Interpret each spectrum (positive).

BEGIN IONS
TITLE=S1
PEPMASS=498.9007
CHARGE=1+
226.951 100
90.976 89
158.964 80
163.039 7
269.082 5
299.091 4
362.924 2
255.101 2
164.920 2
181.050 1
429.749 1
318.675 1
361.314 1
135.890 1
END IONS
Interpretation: Likely salt cluster ion: C7H3O10F6Na6+. (p = 0.96). Retention time: 7.8 min.

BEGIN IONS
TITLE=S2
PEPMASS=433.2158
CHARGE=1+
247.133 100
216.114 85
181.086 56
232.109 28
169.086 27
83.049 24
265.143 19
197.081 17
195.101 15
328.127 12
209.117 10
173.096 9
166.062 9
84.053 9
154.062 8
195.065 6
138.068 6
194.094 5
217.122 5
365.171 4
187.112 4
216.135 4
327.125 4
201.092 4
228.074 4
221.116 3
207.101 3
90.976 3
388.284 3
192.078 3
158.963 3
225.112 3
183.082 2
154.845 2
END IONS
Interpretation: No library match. No formula scored well. Retention time: 7.5 min.

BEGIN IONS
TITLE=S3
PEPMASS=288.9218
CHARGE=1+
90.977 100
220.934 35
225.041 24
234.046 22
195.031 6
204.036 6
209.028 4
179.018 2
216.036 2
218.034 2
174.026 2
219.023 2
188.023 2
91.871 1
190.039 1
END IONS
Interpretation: Likely inorganic or metal-containing ion. (p = 0.80). Retention time: 6.7 min.

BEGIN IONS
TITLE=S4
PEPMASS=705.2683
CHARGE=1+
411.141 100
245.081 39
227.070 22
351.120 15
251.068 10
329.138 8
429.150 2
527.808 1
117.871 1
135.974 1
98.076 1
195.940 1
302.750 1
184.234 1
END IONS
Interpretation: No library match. Candidate ion formulas, none certain: C30H51NaO13PS+ (86% of fragment height). Retention time: 7.7 min.

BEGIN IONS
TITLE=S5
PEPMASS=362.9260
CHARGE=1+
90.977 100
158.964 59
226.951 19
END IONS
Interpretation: Likely inorganic or metal-containing ion. (p = 0.80). Retention time: 7.6 min.

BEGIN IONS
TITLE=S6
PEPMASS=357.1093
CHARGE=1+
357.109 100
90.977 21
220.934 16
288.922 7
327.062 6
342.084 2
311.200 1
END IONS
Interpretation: The ion is C21H18NaO4+. Another ion of the same compound would help confirm this. Retention time: 7.8 min.

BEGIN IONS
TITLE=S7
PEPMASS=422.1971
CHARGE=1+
422.196 100 C25H28NO5+ (precursor)
404.185 81 C25H26NO4+ (loss of H2O)
374.139 16 C23H20NO4+ (loss of C2H8O)
346.106 14
376.154 5 C23H22NO4+ (loss of C2H6O)
392.149 4 C23H22NO5+ (loss of C2H6)
332.092 3
416.297 3
82.998 3
78.075 3
180.049 3
END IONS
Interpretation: Likely formula C25H27NO5 ([M+H]+, ion C25H28NO5+). (p = 0.82). Retention time: 7.2 min.

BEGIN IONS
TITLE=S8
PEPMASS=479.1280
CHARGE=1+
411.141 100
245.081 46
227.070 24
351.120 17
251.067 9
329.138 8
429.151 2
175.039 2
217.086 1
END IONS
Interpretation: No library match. No formula scored well. Retention time: 7.7 min.

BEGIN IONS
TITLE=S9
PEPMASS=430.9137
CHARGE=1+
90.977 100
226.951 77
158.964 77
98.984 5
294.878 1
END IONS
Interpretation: Likely salt cluster ion: C6H6O12Na7+. (p = 0.84). Retention time: 7.6 min.

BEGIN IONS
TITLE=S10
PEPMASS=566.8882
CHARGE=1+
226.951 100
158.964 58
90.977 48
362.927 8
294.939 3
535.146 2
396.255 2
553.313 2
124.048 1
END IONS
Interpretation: Likely inorganic or metal-containing ion. (p = 0.80). Retention time: 6.8 min.

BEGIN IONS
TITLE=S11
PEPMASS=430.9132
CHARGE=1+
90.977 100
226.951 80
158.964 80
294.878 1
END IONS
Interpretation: Likely salt cluster ion: C6H6O12Na7+. (p = 0.84). Retention time: 7.2 min.

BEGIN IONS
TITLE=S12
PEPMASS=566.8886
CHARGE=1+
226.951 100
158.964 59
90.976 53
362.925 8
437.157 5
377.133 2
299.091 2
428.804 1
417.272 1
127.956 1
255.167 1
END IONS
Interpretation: Likely inorganic or metal-containing ion. (p = 0.80). Retention time: 7.9 min.

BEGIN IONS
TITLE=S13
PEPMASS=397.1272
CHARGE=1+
366.109 100 C21H18O6+•
321.111 71 C20H17O4+ (loss of C2H4O3)
320.104 45 C20H16O4+•
351.123 23 C21H19O5+ (loss of CH2O2)
291.101 21 C19H15O3+
305.080 10 C19H13O4+ (loss of C3H8O3)
300.099 7
382.104 6
307.096 6 C19H15O4+ (loss of C3H6O3)
351.085 5 C20H15O6+ (loss of C2H6O)
397.128 4 C22H21O7+ (precursor)
367.080 4 C20H15O7+ (loss of C2H6)
306.088 4
321.078 4
277.085 3
263.106 3
290.094 3
336.099 3
306.031 2
291.066 2
337.106 2
285.076 1
293.116 1
333.015 1
367.119 1
275.070 1
292.073 1
308.104 1
END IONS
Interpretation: Likely formula C22H20O7 ([M+H]+, ion C22H21O7+). (p = 0.82). Retention time: 6.6 min.
Ranked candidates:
- COc1cc2c(c(OC)c1OC)-c1cc3c(cc1C=C1COC(=O)C1C2)OCO3 as [M+H]+ (in silico) 13%
- COc1cc2c(c(OC)c1OC)-c1cc3c(cc1C(O)C1COC(=O)C1C2)OCO3 as [M+H-H2O]+ 7%
- COc1cc2c(c(OC)c1OC)-c1cc3c(cc1C1C4COC(=O)C4C21)OCO3 as [M+H]+ 7%
- COc1cc2c(c(OC)c1OC)-c1cc3c(cc1C=C1C(=O)OCC1C2)OCO3 as [M+H]+ (in silico) 4%
- not listed 69%

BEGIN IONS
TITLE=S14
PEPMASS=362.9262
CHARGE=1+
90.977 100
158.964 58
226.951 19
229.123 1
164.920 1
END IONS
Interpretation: Likely salt cluster ion: C5H5O10Na6+. (p = 0.94). Retention time: 7.2 min.

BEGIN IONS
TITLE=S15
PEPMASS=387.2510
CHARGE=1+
327.229 100 C20H32NaO2+ (loss of C2H4O2)
175.109 60 C10H16NaO+
93.031 32 C4H6NaO+
328.161 27
257.187 21 C16H26NaO+
151.075 11 C9H11O2+
95.086 5 C7H11+
177.090 4
107.085 4
83.086 4
83.049 4
83.010 4
340.167 3
212.009 3
93.070 3
341.701 3
202.905 3
218.264 3
199.799 2
END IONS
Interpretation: Likely formula C22H36O4 ([M+Na]+, ion C22H36NaO4+). (p = 0.85). Retention time: 7.5 min.

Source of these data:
MS platform: Q Exactive
Treatment: post-column sodium acetate
Material: NIH natural product standard mixture
Study: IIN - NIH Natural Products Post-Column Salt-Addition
